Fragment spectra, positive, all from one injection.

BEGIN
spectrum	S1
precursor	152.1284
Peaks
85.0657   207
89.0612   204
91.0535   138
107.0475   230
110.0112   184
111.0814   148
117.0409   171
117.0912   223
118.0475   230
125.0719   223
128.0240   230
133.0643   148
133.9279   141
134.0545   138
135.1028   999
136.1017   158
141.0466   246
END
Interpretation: Ion formula probably C6H18NO3+. Some main peaks are unassigned, so the spectrum may be mixed. Observed at 77 s.

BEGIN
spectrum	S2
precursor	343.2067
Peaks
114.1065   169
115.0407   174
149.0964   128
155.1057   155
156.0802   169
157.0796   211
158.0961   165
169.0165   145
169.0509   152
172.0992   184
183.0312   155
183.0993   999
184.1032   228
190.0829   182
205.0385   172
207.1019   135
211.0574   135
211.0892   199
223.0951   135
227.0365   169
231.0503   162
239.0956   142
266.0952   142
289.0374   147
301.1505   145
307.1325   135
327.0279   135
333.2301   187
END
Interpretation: No formula scored well. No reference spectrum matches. Observed at 77 s.

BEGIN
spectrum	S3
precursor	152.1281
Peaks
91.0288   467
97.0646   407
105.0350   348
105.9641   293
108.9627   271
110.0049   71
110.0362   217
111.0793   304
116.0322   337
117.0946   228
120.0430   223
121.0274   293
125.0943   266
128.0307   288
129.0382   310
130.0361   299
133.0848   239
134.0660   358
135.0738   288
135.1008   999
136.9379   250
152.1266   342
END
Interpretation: Ion formula probably C6H18NO3+. This scan alone may not settle the call. Some main peaks are unassigned, so the spectrum may be mixed. Observed at 78 s.

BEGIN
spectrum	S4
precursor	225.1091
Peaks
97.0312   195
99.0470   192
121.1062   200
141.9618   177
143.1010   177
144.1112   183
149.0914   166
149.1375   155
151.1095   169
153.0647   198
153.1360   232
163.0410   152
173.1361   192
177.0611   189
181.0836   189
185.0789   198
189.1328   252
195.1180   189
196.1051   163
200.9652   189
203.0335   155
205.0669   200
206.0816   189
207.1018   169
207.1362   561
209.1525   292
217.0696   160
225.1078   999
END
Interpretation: Precursor loses HCl to 189.1328, C2H2O3 to 151.1095. Low-mass fragments fit 149.0914 C5H13N2O3+. No formula scored well. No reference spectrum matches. Observed at 80 s.

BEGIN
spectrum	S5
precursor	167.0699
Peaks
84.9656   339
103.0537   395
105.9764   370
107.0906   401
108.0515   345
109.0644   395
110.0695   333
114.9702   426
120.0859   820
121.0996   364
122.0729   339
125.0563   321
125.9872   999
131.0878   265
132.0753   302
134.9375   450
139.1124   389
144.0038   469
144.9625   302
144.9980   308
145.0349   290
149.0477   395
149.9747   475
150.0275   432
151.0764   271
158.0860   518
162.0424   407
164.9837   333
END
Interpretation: Ion formula probably C9H11O3+. This scan alone may not settle the call. Some main peaks are unassigned, so the spectrum may be mixed. Observed at 81 s.

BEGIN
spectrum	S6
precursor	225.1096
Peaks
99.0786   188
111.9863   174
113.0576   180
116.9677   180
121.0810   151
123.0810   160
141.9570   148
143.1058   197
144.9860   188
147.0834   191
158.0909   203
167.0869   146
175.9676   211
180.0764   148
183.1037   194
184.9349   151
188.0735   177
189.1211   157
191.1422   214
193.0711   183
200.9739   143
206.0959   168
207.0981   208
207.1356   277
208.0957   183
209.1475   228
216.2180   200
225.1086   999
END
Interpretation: The ion at 113.0576 would be the monomer if this is a proton-bound dimer. Precursor loses H2O to 207.0981. No formula scored well. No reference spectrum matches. Observed at 82 s.

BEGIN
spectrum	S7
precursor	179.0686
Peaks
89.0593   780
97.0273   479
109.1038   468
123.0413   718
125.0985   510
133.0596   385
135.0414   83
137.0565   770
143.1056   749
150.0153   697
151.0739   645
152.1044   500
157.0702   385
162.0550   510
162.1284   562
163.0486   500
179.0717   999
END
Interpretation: Precursor loses CO to 151.0739. Low-mass fragments fit 89.0593 C4H9O2+. Commonly read as 89.0593 (polyethylene glycol unit), though other structures fit. No formula scored well. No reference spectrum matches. Observed at 82 s.

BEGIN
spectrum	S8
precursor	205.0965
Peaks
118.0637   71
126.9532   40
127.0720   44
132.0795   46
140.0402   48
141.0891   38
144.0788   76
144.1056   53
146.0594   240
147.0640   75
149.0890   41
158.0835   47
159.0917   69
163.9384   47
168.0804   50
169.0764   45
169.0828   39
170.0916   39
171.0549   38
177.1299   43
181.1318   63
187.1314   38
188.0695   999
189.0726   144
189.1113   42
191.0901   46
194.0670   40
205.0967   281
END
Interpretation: [M+H]+ of C11H12N2O2, probably Tryptophan, NC(Cc1c[nH]c2ccccc12)C(=O)O. Likely class: Indoles and derivatives. (p = 0.86). Observed at 83 s.
Peak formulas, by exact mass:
- m/z 205.0967 C11H13N2O2+ (precursor)
- m/z 188.0695 C11H10NO2+ (loss of NH3)
- m/z 169.0764 C11H9N2+ (loss of 2 H2O)
- m/z 159.0917 C10H11N2+ tryptophan immonium
- m/z 146.0594 C9H8NO+ (loss of C2H5NO)
Possible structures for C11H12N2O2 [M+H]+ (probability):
- Tryptophan, NC(Cc1c[nH]c2ccccc12)C(=O)O: 0.86
- something else: 0.14

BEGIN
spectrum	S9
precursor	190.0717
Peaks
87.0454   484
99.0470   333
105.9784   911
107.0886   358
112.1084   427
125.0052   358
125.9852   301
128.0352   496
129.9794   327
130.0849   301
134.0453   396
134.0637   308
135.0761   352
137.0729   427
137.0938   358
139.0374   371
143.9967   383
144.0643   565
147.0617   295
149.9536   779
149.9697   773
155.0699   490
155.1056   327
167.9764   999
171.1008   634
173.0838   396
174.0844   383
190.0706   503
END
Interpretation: Ion formula probably C7H12NO5+. Some main peaks are unassigned, so the spectrum may be mixed. Observed at 83 s.

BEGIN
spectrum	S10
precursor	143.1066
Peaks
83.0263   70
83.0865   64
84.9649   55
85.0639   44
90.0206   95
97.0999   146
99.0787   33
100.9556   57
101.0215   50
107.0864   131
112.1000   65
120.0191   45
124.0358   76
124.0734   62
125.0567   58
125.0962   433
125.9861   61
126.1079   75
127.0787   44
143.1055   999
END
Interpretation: Ion formula C8H15O2+; adduct and structure open. Observed at 84 s.

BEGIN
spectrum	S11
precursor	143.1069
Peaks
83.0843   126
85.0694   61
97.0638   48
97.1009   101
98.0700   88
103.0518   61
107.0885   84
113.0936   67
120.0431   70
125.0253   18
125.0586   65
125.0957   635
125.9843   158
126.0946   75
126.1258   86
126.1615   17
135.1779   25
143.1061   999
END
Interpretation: Ion formula C8H15O2+; adduct and structure open. This scan alone may not settle the call. Observed at 86 s.

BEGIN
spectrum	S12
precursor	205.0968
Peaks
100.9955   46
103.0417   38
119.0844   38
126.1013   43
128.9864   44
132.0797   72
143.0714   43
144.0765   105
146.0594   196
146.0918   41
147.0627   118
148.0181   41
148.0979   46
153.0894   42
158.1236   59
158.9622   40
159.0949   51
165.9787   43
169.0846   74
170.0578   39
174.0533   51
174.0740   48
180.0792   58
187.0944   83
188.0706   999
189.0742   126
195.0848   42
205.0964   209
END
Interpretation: Likely formula C11H12N2O2 ([M+H]+, ion C11H13N2O2+). (p = 0.90). Observed at 86 s.
Peak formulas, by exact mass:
- m/z 205.0964 C11H13N2O2+ (precursor)
- m/z 188.0706 C11H10NO2+ (loss of NH3)
- m/z 146.0594 C9H8NO+ (loss of C2H5NO)
Possible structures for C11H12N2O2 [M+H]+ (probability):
- Tryptophan, NC(Cc1c[nH]c2ccccc12)C(=O)O: 0.24
- 2-(1H-indol-3-ylmethylamino)acetic acid, O=C(O)CNCc1c[nH]c2ccccc12: 0.04
- something else: 0.72

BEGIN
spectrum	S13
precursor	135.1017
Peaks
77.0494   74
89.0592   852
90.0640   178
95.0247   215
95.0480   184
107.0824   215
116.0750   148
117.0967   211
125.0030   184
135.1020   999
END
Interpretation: Likely formula C6H14O3 ([M+H]+, ion C6H15O3+). Observed at 86 s.

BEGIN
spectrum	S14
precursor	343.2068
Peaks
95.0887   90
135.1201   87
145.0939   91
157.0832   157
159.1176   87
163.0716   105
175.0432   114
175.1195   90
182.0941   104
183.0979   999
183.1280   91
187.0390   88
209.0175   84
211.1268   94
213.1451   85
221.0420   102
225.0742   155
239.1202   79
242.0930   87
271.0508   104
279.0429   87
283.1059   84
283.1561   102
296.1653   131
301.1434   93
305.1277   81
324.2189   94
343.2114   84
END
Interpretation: Low-mass fragments fit 159.1176 C12H15+. No formula scored well. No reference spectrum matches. Observed at 87 s.

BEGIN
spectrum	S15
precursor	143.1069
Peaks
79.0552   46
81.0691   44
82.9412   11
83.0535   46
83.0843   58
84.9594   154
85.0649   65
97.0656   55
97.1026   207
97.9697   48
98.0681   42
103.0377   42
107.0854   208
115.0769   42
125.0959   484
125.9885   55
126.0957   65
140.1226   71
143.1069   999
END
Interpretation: Ion formula C8H15O2+; adduct and structure open. This scan alone may not settle the call. (p = 0.98). Observed at 87 s.
Peak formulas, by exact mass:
- m/z 143.1069 C8H15O2+ (precursor)
- m/z 125.0959 C8H13O+ (loss of H2O)
- m/z 107.0854 C8H11+ (loss of 2 H2O)
- m/z 97.0656 C6H9O+ (loss of C2H6O)
- m/z 85.0649 C5H9O+ (loss of C3H6O)
- m/z 81.0691 C6H9+ (loss of C2H6O2)
- m/z 79.0552 C6H7+ (loss of C2H8O2)
Possible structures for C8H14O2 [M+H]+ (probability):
- CCCC1CCCC(=O)O1: 0.16
- 4,4-dimethyloxepan-2-one, CC1(C)CCCOC(=O)C1: 0.09
- gamma-Octanolactone, CCCCC1CCC(=O)O1: 0.09
- something else: 0.66

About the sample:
Organism or sample type: Homo sapiens
Mass spectrometer: maXis
Preparation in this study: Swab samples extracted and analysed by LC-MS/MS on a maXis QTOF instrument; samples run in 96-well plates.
Sample: material: skin of right hand
Study: Amazon skin and environmental samples
